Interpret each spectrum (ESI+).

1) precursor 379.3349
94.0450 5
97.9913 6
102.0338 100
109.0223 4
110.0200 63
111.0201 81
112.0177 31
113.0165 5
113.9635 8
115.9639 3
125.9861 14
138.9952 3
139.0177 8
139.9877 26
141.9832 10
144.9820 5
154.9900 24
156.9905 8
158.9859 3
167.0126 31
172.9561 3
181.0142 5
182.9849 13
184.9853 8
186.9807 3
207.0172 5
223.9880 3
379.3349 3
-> Tentative composition C28H43+. This scan alone may not settle the call. Much of the strong signal is not assigned to this ion.

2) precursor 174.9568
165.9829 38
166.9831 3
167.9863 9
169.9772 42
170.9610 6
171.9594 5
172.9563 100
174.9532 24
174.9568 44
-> Likely inorganic or metal-containing ion. Confidence 0.80.

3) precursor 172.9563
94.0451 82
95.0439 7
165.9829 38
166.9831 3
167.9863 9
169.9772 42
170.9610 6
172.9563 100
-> Likely inorganic or metal-containing ion. Confidence 0.65.

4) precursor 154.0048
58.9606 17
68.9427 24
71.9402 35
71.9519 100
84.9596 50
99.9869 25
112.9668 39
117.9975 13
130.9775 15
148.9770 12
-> Likely inorganic or metal-containing ion. Confidence 0.80.

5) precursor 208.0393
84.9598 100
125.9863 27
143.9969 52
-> Likely inorganic or metal-containing ion. Confidence 0.80.

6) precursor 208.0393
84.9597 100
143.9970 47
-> Likely inorganic or metal-containing ion. This scan alone may not settle the call. Confidence 0.78.

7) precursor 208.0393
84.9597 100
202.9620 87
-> Likely inorganic or metal-containing ion. This scan alone may not settle the call. Confidence 0.78.

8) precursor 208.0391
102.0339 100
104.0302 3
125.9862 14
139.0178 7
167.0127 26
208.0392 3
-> Likely inorganic or metal-containing ion. This scan alone may not settle the call. Confidence 0.78.

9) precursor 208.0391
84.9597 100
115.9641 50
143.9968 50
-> Likely inorganic or metal-containing ion. This scan alone may not settle the call. Confidence 0.78.

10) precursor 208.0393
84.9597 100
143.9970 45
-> Likely inorganic or metal-containing ion. This scan alone may not settle the call. Confidence 0.78.

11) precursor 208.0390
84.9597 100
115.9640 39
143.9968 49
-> Likely inorganic or metal-containing ion. This scan alone may not settle the call. Confidence 0.78.

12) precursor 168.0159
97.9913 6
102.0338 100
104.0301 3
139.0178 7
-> Likely inorganic or metal-containing ion. This scan alone may not settle the call. Confidence 0.78.

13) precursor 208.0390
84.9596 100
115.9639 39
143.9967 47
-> Likely inorganic or metal-containing ion. This scan alone may not settle the call. Confidence 0.78.

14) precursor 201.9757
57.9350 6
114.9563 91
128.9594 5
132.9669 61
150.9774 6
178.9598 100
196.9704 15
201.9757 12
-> Likely inorganic or metal-containing ion. Confidence 0.80.

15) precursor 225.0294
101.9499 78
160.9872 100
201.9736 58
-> Likely inorganic or metal-containing ion. Confidence 0.80.

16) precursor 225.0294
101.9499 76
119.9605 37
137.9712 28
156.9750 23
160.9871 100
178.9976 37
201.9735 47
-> Likely inorganic or metal-containing ion. Confidence 0.80.

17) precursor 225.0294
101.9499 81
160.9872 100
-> Likely inorganic or metal-containing ion. This scan alone may not settle the call. Confidence 0.78.

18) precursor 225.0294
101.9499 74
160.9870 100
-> Likely inorganic or metal-containing ion. This scan alone may not settle the call. Confidence 0.78.

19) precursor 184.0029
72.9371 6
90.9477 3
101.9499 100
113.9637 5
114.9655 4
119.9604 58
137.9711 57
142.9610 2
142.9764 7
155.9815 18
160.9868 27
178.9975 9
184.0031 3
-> Likely inorganic or metal-containing ion. Confidence 0.80.
